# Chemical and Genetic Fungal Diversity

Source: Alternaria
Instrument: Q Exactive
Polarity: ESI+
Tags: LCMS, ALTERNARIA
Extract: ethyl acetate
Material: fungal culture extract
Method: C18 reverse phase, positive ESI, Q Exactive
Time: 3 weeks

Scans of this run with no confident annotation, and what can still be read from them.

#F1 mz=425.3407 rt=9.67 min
367.2993   1000 (C26H39O+ (loss of C3H6O)), 425.3420   876 (C29H45O2+ (precursor)), 69.0700   766 (C5H9+), 149.0961   698 (C10H13O+), 165.0910   456 (C10H13O2+), 168.1384   309, 85.0648   271 (C5H9O+), 81.0699   215 (C6H9+), 83.0856   201 (C6H11+), 368.3030   189, 205.1226   163 (C13H17O2+), 57.0702   155 (C4H9+), 164.0833   138 (C10H12O2+•), 95.0856   136 (C7H11+), 203.1068   105 (C13H15O2+), 243.1744   100 (C17H23O+), 109.1012   97 (C8H13+), 125.1326   96 (C9H17+)
What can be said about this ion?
Ion C29H45O2+, likely [M+H]+ of C29H44O2; structure open.
Candidates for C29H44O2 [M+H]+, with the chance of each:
  alpha-Tocotrienol, CC(C)=CCCC(C)=CCCC(C)=CCCC1(C)CCc2c(C)c(O)c(C)c(C)c2O1 (0.23)
  not listed (0.77)

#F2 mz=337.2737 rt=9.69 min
337.2736   1000 (C21H37O3+ (precursor)), 81.0699   546 (C6H9+), 95.0856   500 (C7H11+), 67.0544   381 (C5H7+), 69.0700   331 (C5H9+), 83.0855   300 (C6H11+), 231.9548   272, 109.1013   234 (C8H13+), 97.1012   200 (C7H13+), 55.0546   170 (C4H7+), 57.0338   153 (C3H5O+), 315.0647   149, 93.0700   139 (C7H9+), 123.1169   134 (C9H15+), 107.0856   105 (C8H11+), 121.1012   101 (C9H13+), 57.0702   98 (C4H9+), 135.1169   97 (C10H15+)
What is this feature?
Tentatively the lipid MG 18:2 (C21H38O4, [M+H-H2O]+).

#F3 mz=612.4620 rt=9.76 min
570.4517   1000 (C36H60NO4+ (loss of C2H2O)), 292.1544   669 (C16H22NO4+), 612.4602   310 (C38H62NO5+ (precursor)), 304.1545   285 (C17H22NO4+), 287.1644   278 (C18H23O3+), 81.0700   255 (C6H9+), 95.0856   240 (C7H11+), 571.4544   203, 109.1013   151 (C8H13+), 67.0544   131 (C5H7+), 107.0856   130 (C8H11+), 552.4444   126, 121.1013   119 (C9H13+), 69.0700   105 (C5H9+), 93.0698   103 (C7H9+), 123.0441   103 (C7H7O2+), 60.0446   102 (C2H6NO+), 151.0755   101 (C9H11O2+)
What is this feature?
Best ion formula, uncertain: C38H62NO5+.

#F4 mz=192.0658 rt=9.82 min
192.0649   1000 (C10H10NO3+ (precursor)), 174.0550   714 (C10H8NO2+ (loss of H2O)), 175.0586   47, 151.0978   38, 150.0551   29 (C8H8NO2+ (loss of C2H2O)), 149.0823   23, 110.0714   16, 150.0908   15
What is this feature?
Best ion formula, uncertain: C10H10NO3+. The call may need more than this one scan.

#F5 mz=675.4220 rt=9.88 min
675.4197   1000 (C40H60NaO7+ (precursor)), 337.2346   23 (C18H34NaO4+), 119.0855   19 (C9H11+), 95.0855   10 (C7H11+), 336.2237   9, 393.2600   8 (C21H38NaO5+), 419.1820   8 (C24H28NaO5+), 81.0699   8 (C6H9+), 120.0890   8, 541.3489   7 (C31H50NaO6+), 311.2935   7, 199.1326   6 (C11H19O3+), 263.1273   5 (C15H19O4+)
Annotation?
Best ion formula, uncertain: C40H60NaO7+. Another ion of the same compound would help confirm this.

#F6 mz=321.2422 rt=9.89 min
321.2423   1000 (C20H33O3+ (precursor)), 179.1431   437 (C12H19O+), 265.1799   129 (C16H25O3+ (loss of C4H8)), 123.0805   109 (C8H11O+), 303.2317   41 (C20H31O2+ (loss of H2O)), 95.0856   34 (C7H11+), 121.1012   29 (C9H13+), 180.1464   27, 69.0700   22 (C5H9+), 81.0699   22 (C6H9+), 71.0856   21 (C5H11+), 109.0647   19 (C7H9O+), 109.1012   18 (C8H13+), 119.0857   17, 99.0805   17, 93.0700   17, 107.0856   17, 163.1116   14
Identity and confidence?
Tentatively the lipid FA 20:4;O (C20H32O3, [M+H]+).

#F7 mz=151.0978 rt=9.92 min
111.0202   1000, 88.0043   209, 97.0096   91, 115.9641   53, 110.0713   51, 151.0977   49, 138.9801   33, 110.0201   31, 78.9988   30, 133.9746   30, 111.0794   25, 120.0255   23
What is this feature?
Best ion formula, uncertain: C7H11N4+. Another ion of the same compound would help confirm this. Much of the strong signal is not assigned to this ion.

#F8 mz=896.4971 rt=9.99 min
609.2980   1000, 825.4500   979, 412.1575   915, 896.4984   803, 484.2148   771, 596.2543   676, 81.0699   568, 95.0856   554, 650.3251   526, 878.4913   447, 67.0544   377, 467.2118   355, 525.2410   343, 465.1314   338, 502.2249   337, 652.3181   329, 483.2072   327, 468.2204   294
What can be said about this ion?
Small ions: 95.0856 C7H11+, 81.0699 C6H9+, 67.0544 C5H7+. No confident formula. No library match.

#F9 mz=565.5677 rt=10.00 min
282.2789   1000 (C18H36NO+), 310.3100   967 (C20H40NO+), 309.3268   287 (C20H41N2+), 281.2952   282 (C18H37N2+), 299.3057   260 (C18H39N2O+), 327.3372   214 (C20H43N2O+), 565.5659   187 (C36H73N2O2+ (precursor)), 184.1699   116 (C11H22NO+), 283.2828   109, 311.3137   104, 308.2952   33, 300.3109   31, 287.1643   29, 62.0604   23, 61.0764   21
What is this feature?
Likely N-[2-(hexadecanoylamino)ethyl]octadecanamide, CCCCCCCCCCCCCCCCCC(=O)NCCNC(=O)CCCCCCCCCCCCCCC or a close isomer (C36H72N2O2, [M+H]+).
Candidates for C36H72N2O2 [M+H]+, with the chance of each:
  N-[2-(hexadecanoylamino)ethyl]octadecanamide, CCCCCCCCCCCCCCCCCC(=O)NCCNC(=O)CCCCCCCCCCCCCCC (0.73)
  not listed (0.27)

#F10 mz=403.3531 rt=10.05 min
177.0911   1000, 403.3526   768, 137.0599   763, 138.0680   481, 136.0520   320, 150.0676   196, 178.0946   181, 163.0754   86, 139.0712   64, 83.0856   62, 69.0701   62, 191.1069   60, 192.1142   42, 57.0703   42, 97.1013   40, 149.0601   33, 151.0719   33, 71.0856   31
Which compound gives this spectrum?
Formula candidates: C22H47N2O4+ (100% of fragment height). Under C22H47N2O4+: main product ions: 191.1069 C12H15O2+, 177.0911 C11H13O2+, 163.0754 C10H11O2+, 137.0599 C8H9O2+, 83.0856 C6H11+, 69.0701 C5H9+, 57.0703 C4H9+. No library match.

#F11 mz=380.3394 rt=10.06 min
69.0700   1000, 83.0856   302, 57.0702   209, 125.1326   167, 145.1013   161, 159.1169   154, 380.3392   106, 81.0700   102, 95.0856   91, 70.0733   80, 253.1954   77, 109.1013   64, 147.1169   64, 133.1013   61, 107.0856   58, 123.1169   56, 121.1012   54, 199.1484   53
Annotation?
The ion is C28H43+. The selected precursor is its M+1 isotope peak.

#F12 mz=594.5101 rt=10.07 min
81.0700   1000 (C6H9+), 95.0856   980 (C7H11+), 279.2318   812 (C18H31O2+), 109.1012   566 (C8H13+), 67.0544   545 (C5H7+), 69.0700   449 (C5H9+), 83.0856   405 (C6H11+), 123.1168   323 (C9H15+), 57.0702   312 (C4H9+), 313.2742   302 (C19H37O3+), 97.1012   296 (C7H13+), 194.1180   285 (C11H16NO2+), 121.1012   235 (C9H13+), 137.1325   232 (C10H17+), 71.0856   216 (C5H11+), 135.1171   212 (C10H15+), 93.0699   207 (C7H9+), 337.2749   191 (C21H37O3+)
What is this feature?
Best ion formula, uncertain: C36H68NO5+.

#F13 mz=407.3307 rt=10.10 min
69.0700   1000 (C5H9+), 154.0499   747, 375.3044   722 (C28H39+ (loss of CH4O)), 210.1126   626, 407.3319   443 (C29H43O+ (precursor)), 250.1714   355 (C19H22+•), 349.2889   348 (C26H37+ (loss of C3H6O)), 251.1791   324 (C19H23+), 83.0855   312 (C6H11+), 81.0699   303 (C6H9+), 57.0702   231 (C4H9+), 249.1637   203 (C19H21+), 157.1012   185 (C12H13+), 137.1326   183 (C10H17+), 173.1325   179 (C13H17+), 199.1483   132 (C15H19+), 95.0856   124 (C7H11+), 376.3079   118
What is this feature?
Best ion formula, uncertain: C29H43O+.
Candidates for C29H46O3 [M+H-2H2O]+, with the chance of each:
  COC1C=C2C(=CCC3(C)C2CCC3C(C)C=CC(C)C(C)C)C2(C)CCC(O)CC12O (0.17)
  not listed (0.83)

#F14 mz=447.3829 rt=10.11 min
447.3833   1000 (C29H51O3+ (precursor)), 165.0911   888 (C10H13O2+), 57.0702   844 (C4H9+), 71.0856   820 (C5H11+), 97.1012   784 (C7H13+), 69.0700   761 (C5H9+), 83.0856   731 (C6H11+), 111.1169   699 (C8H15+), 85.1012   559 (C6H13+), 181.0860   531 (C10H13O3+), 149.0234   524, 429.3703   420, 428.3651   368 (C29H48O2+•), 125.1326   279 (C9H17+), 55.0546   180 (C4H7+), 205.1222   158 (C13H17O2+), 139.0755   155 (C8H11O2+), 95.0857   148 (C7H11+)
Best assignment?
The ion is C29H51O3+. This scan alone may not settle the call.

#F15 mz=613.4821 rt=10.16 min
123.0441   1000 (C7H7O2+), 613.4805   940 (C39H65O5+ (precursor)), 95.0856   912 (C7H11+), 81.0699   824 (C6H9+), 349.2370   725 (C21H33O4+), 109.1012   681 (C8H13+), 121.1012   665 (C9H13+), 135.1169   571 (C10H15+), 191.1797   542 (C14H23+), 107.0855   528 (C8H11+), 331.2267   490 (C21H31O3+), 313.2164   450 (C21H29O2+), 473.4351   397 (C32H57O2+), 595.4719   374 (C39H63O4+ (loss of H2O)), 221.1169   319 (C13H17O3+), 93.0700   289 (C7H9+), 119.0855   288 (C9H11+), 295.2053   272 (C21H27O+)
Annotation?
Best ion formula, uncertain: C39H65O5+. Another ion of the same compound would help confirm this.
